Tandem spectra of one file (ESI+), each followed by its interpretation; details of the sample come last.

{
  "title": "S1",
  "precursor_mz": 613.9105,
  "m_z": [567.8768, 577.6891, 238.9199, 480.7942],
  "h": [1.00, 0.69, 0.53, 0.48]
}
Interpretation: Reads as inorganic or metal-containing ion. Estimated probability 0.65. The spectrum may be mixed. Observed at 1623 s. Energy setting: 35.

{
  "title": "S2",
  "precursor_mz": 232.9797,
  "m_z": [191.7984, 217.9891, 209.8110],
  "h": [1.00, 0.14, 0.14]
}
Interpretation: Reads as inorganic or metal-containing ion. Estimated probability 0.80. Observed at 1627 s. Energy setting: 35.

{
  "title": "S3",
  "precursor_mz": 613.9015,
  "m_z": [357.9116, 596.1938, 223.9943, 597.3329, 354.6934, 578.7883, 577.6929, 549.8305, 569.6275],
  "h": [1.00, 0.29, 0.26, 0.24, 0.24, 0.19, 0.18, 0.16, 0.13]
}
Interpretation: Reads as inorganic or metal-containing ion. Estimated probability 0.65. Observed at 1628 s. Energy setting: 35.

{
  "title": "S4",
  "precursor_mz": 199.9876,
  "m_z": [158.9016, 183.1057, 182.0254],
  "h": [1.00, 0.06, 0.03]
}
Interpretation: Reads as inorganic or metal-containing ion. A better scan would help confirm this. Estimated probability 0.78. Observed at 1628 s. Energy setting: 35.

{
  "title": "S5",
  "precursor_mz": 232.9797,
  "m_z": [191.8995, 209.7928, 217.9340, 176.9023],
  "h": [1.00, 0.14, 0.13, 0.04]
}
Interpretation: Reads as inorganic or metal-containing ion. A better scan would help confirm this. Estimated probability 0.78. Observed at 1629 s. Energy setting: 35.

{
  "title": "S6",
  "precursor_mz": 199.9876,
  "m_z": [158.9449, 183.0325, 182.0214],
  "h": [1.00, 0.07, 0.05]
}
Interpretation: Reads as inorganic or metal-containing ion. A better scan would help confirm this. Estimated probability 0.78. Observed at 1630 s. Energy setting: 35.

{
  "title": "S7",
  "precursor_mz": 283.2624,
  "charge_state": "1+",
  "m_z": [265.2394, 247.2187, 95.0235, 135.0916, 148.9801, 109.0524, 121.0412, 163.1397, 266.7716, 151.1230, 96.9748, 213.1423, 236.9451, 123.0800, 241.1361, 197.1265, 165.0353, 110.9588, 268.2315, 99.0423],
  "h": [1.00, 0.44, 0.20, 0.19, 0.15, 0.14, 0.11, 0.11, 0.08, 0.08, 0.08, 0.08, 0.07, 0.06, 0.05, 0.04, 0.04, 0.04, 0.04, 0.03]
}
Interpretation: Best ion formula, uncertain: C18H35O2+. A better scan would help confirm this. Much of the strong signal is not assigned to this ion. Observed at 1652 s. Energy setting: 35.

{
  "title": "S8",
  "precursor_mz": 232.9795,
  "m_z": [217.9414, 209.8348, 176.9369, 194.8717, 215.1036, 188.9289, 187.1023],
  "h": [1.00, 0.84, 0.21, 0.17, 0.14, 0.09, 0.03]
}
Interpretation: Reads as inorganic or metal-containing ion. Estimated probability 0.65. The spectrum may be mixed. Observed at 1654 s. Energy setting: 35.

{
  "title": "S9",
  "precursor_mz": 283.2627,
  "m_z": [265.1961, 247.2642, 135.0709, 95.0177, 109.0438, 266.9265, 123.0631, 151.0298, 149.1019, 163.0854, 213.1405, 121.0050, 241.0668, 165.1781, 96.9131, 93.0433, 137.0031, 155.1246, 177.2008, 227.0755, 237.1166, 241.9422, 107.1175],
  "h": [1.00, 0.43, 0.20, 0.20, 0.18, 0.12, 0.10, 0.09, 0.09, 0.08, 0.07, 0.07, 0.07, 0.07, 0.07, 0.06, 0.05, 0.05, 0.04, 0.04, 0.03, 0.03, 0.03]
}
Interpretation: Best ion formula, uncertain: C18H35O2+. A better scan would help confirm this. Much of the strong signal is not assigned to this ion. Observed at 1656 s. Energy setting: 35.

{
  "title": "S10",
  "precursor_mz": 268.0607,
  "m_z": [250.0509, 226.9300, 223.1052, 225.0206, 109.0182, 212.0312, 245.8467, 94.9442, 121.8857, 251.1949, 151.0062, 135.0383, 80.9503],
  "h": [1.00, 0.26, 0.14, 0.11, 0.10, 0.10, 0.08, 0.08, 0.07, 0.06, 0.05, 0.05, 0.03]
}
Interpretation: Neutral losses: H2O to 250.0509. Ranked ion formulas (unconfirmed): C15H10NO4+ (score 0.50, explains 18%). Top candidate: [M+H]+ of C15H9NO4. Observed at 1659 s. Energy setting: 35.

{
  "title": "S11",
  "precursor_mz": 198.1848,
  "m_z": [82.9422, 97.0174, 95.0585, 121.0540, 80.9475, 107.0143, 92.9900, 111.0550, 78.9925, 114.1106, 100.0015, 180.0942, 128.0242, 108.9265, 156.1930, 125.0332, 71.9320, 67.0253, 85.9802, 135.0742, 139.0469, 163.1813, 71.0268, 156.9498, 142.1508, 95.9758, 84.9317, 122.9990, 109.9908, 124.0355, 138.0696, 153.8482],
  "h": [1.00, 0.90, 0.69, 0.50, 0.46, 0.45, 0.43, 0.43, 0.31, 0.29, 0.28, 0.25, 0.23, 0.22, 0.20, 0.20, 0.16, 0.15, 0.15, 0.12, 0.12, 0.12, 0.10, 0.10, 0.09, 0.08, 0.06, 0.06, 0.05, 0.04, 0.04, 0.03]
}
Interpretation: Best ion formula, uncertain: C12H24NO+. Much of the strong signal is not assigned to this ion. Observed at 1674 s. Energy setting: 35.

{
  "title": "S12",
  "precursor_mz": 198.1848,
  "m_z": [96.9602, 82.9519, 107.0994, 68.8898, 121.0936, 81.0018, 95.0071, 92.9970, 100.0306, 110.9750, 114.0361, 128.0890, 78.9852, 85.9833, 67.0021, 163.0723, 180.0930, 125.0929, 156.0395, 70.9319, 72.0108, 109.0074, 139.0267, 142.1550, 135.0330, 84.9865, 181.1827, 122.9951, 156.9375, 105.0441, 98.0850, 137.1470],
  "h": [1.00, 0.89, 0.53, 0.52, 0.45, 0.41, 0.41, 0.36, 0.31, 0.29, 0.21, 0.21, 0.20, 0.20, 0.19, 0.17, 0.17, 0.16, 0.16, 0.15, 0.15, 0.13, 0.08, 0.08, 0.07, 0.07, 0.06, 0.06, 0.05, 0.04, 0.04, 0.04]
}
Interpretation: Best ion formula, uncertain: C12H24NO+. Much of the strong signal is not assigned to this ion. Observed at 1677 s. Energy setting: 35.

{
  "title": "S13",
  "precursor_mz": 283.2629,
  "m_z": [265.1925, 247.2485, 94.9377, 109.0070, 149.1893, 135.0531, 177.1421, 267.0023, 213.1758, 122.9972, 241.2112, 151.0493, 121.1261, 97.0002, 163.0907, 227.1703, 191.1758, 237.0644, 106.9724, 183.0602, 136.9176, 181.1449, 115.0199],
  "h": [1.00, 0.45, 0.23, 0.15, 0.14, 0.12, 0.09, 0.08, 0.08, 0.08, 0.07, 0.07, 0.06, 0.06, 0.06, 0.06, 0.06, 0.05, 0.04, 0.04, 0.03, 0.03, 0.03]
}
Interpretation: Best ion formula, uncertain: C18H35O2+. Much of the strong signal is not assigned to this ion. Observed at 1677 s. Energy setting: 35.

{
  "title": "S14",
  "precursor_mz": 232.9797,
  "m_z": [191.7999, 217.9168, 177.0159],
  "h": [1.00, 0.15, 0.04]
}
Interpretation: Reads as inorganic or metal-containing ion. A better scan would help confirm this. Estimated probability 0.78. Observed at 1679 s. Energy setting: 35.

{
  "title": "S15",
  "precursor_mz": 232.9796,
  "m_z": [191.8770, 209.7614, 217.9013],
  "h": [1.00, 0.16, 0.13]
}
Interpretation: Reads as inorganic or metal-containing ion. A better scan would help confirm this. Estimated probability 0.78. Observed at 1681 s. Energy setting: 35.

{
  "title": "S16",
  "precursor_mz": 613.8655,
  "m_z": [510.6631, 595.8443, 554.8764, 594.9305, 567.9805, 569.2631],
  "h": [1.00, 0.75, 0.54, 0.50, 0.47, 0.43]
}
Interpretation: Reads as inorganic or metal-containing ion. Estimated probability 0.65. The spectrum may be mixed. Observed at 1684 s. Energy setting: 35.

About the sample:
Instrument: LTQ-FT (Thermo Fisher Scientific)
This injection: blank or medium control
Dataset: LC-MS analysis of parsley
Repository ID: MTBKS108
